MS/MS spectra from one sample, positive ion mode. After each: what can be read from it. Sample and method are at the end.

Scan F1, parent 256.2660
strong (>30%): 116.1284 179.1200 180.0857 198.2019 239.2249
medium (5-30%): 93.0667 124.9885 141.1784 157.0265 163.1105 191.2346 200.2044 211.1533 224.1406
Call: Tentative composition C16H34NO+. A better scan would help confirm this. Some main peaks are unassigned, so the spectrum may be mixed. Eluted at 44.0 min.

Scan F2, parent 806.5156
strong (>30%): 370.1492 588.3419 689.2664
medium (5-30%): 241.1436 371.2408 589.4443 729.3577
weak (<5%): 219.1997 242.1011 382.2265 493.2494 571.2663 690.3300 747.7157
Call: Tentative composition C48H69N3NaO6+. A better scan would help confirm this. Eluted at 46.6 min.

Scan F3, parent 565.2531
strong (>30%): 215.1446 [C15H19O+] 223.0534 [C11H12O3P+] 271.2079 [C19H27O+] 279.1165 [C15H20O3P+] 282.2815 310.3130 453.1267 [C21H27O7P2+] 509.1893 [C25H35O7P2+ (loss of C4H8)] 565.2526 [C29H43O7P2+ (precursor)]
medium (5-30%): 159.0817 [C11H11O+] 299.3089 327.3393 335.1801 [C19H28O3P+] 377.0943 [C15H23O7P2+]
Call: Tentative composition C29H43O7P2+. (p = 0.58). Eluted at 46.9 min.

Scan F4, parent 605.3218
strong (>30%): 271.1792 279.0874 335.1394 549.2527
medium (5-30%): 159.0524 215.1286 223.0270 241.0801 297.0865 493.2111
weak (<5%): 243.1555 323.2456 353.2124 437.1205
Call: Composition C33H51O6P2+; not identified further. A better scan would help confirm this. Eluted at 43.8 min.

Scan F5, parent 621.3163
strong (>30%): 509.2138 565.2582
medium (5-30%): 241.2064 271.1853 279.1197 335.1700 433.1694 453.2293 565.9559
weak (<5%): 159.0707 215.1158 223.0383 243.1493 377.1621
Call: Composition C33H51O7P2+; not identified further. A better scan would help confirm this. Eluted at 46.9 min.

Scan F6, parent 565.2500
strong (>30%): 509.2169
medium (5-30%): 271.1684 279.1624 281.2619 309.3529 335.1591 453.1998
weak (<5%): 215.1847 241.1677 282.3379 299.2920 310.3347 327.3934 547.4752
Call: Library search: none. Formula: undetermined. Eluted at 43.7 min.

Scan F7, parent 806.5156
strong (>30%): 806.5139 [C48H69N3NaO6+ (precursor)]
medium (5-30%): 152.0079 [C3H3N3NaO3+] 370.1768 [C18H25N3NaO4+] 588.3458 [C33H47N3NaO5+]
weak (<5%): 184.0748 [C10H11NNaO+] 219.1758 [C15H23O+] 241.1582 [C15H22NaO+]
Call: [M+Na]+ of C48H69N3O6; a weak lead is CC(C)Cc1cc(Cn2c(=O)n(Cc3cc(CC(C)C)c(O)c(C(C)(C)C)c3)c(=O)n(Cc3cc(CC(C)C)c(O)c(C(C)(C)C)c3)c2=O)cc(C(C)(C)C)c1O or something close to it. Class: Benzene and substituted derivatives. (p = 0.51). Eluted at 46.6 min.
Chance of each structure for C48H69N3O6 [M+Na]+: Irganox 3114, CC(C)(C)c1cc(Cn2c(=O)n(Cc3cc(C(C)(C)C)c(O)c(C(C)(C)C)c3)c(=O)n(Cc3cc(C(C)(C)C)c(O)c(C(C)(C)C)c3)c2=O)cc(C(C)(C)C)c1O, p=0.30; CC(C)Cc1cc(Cn2c(=O)n(Cc3cc(CC(C)C)c(O)c(C(C)(C)C)c3)c(=O)n(Cc3cc(CC(C)C)c(O)c(C(C)(C)C)c3)c2=O)cc(C(C)(C)C)c1O, p=0.03; other, p=0.67

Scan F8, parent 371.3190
strong (>30%): 111.0451 [C6H7O2+] 129.0557 [C6H9O3+] 195.0378
medium (5-30%): 101.0606 [C5H9O2+] 116.9690 147.0663 [C6H11O4+] 268.9521 310.9990 329.0104
weak (<5%): 118.9848 159.0165 161.0315 192.8980 353.0484
Call: Composition C22H43O4+; not identified further. Class: Fatty Acyls. (p = 0.98). Eluted at 44.7 min.

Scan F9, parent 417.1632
strong (>30%): 117.0110 417.1625 [C19H31O6P2+ (precursor)]
medium (5-30%): 147.0219 [C5H8O3P+] 147.1181 [C11H15+] 165.0326 210.9936 [C5H9O5P2+] 229.0043 [C5H11O6P2+] 305.0366 [C11H15O6P2+] 361.0996 [C15H23O6P2+ (loss of C4H8)]
weak (<5%): 159.0220 [C6H8O3P+] 215.0845 [C10H16O3P+] 215.1449 [C15H19O+] 331.0884 [C14H21O5P2+ (loss of C5H10O)] 387.1516 [C18H29O5P2+ (loss of CH2O)]
Call: [M+H]+ of C19H30O6P2; a weak lead is CC(C)(C)c1ccc(OP2OCC3(COP(O)OC3)CO2)c(C(C)(C)C)c1 or something close to it. (p = 0.52). Eluted at 46.6 min.
Chance of each structure for C19H30O6P2 [M+H]+: CC(C)(C)c1ccc(OP2OCC3(COP(O)OC3)CO2)c(C(C)(C)C)c1, p=0.35; CC(C)(C)c1cccc(C(C)(C)C)c1OP1OCC2(COP(O)OC2)CO1 (in silico), p=0.03; other, p=0.62

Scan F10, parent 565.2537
strong (>30%): 215.1448 [C15H19O+] 223.0537 [C11H12O3P+] 271.2083 [C19H27O+] 279.1170 [C15H20O3P+] 282.2815 335.1804 [C19H28O3P+] 453.1261 [C21H27O7P2+] 509.1895 [C25H35O7P2+ (loss of C4H8)] 565.2521 [C29H43O7P2+ (precursor)]
medium (5-30%): 159.0820 [C11H11O+] 299.3076 310.3132 327.3393 377.0938 [C15H23O7P2+]
Call: Tentative composition C29H43O7P2+. (p = 0.58). Eluted at 44.8 min.

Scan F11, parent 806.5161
strong (>30%): 806.5142 [C48H69N3NaO6+ (precursor)]
medium (5-30%): 370.1770 [C18H25N3NaO4+] 588.3459 [C33H47N3NaO5+]
weak (<5%): 152.0079 [C3H3N3NaO3+] 184.0748 [C10H11NNaO+] 219.1762 [C15H23O+] 241.1585 [C15H22NaO+]
Call: [M+Na]+ of C48H69N3O6; a weak lead is CC(C)Cc1cc(Cn2c(=O)n(Cc3cc(CC(C)C)c(O)c(C(C)(C)C)c3)c(=O)n(Cc3cc(CC(C)C)c(O)c(C(C)(C)C)c3)c2=O)cc(C(C)(C)C)c1O or something close to it. Class: Benzene and substituted derivatives. (p = 0.51). Eluted at 45.6 min.
Chance of each structure for C48H69N3O6 [M+Na]+: Irganox 3114, CC(C)(C)c1cc(Cn2c(=O)n(Cc3cc(C(C)(C)C)c(O)c(C(C)(C)C)c3)c(=O)n(Cc3cc(C(C)(C)C)c(O)c(C(C)(C)C)c3)c2=O)cc(C(C)(C)C)c1O, p=0.30; CC(C)Cc1cc(Cn2c(=O)n(Cc3cc(CC(C)C)c(O)c(C(C)(C)C)c3)c(=O)n(Cc3cc(CC(C)C)c(O)c(C(C)(C)C)c3)c2=O)cc(C(C)(C)C)c1O, p=0.03; other, p=0.67

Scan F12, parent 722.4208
strong (>30%): 532.2829 [C29H39N3NaO5+] 722.4207 [C42H57N3NaO6+ (precursor)]
medium (5-30%): 213.1269 [C13H18NaO+]
weak (<5%): 191.1447 [C13H19O+]
Call: C42H57N3NaO6+; most likely C42H57N3O6 as [M+Na]+. No structure assigned. Class: Benzene and substituted derivatives. (p = 0.89). Eluted at 43.5 min.
Chance of each structure for C42H57N3O6 [M+Na]+: Antioxidant TH-1790, Cc1cc(C(C)(C)C)c(O)c(C)c1Cn1c(=O)n(Cc2c(C)cc(C(C)(C)C)c(O)c2C)c(=O)n(Cc2c(C)cc(C(C)(C)C)c(O)c2C)c1=O, p=0.30; CCc1cc(Cn2c(=O)n(Cc3cc(CC)c(O)c(C(C)(C)C)c3)c(=O)n(Cc3cc(CC)c(O)c(C(C)(C)C)c3)c2=O)cc(C(C)(C)C)c1O, p=0.04; CC(C)c1cc(Cn2c(=O)n(Cc3cc(C(C)C)c(O)c(C(C)C)c3)c(=O)n(Cc3cc(C(C)C)c(O)c(C(C)C)c3)c2=O)cc(C(C)C)c1O, p=0.04; other, p=0.62

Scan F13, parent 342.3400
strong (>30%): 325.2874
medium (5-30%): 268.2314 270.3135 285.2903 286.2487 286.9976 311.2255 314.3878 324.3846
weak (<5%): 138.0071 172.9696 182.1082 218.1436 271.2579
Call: Tentative composition C21H44NO2+. Some main peaks are unassigned, so the spectrum may be mixed. Eluted at 45.7 min.

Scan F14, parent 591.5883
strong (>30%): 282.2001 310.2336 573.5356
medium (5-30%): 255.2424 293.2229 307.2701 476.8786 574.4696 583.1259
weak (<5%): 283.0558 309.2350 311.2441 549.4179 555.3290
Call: Tentative composition C38H75N2O2+. A better scan would help confirm this. Some main peaks are unassigned, so the spectrum may be mixed. Eluted at 44.2 min.

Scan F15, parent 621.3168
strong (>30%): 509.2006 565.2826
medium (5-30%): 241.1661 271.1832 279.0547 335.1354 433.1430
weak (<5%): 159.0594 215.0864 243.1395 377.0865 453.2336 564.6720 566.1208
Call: Composition C33H51O7P2+; not identified further. A better scan would help confirm this. Eluted at 44.8 min.

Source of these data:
Species: Mus musculus
Mass spectrometer: LTQ Orbitrap Velos
Preparation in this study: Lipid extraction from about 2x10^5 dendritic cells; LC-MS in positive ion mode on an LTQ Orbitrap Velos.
Material: dendritic cells
Treatment: mock inoculum
Time: 24 h
Method: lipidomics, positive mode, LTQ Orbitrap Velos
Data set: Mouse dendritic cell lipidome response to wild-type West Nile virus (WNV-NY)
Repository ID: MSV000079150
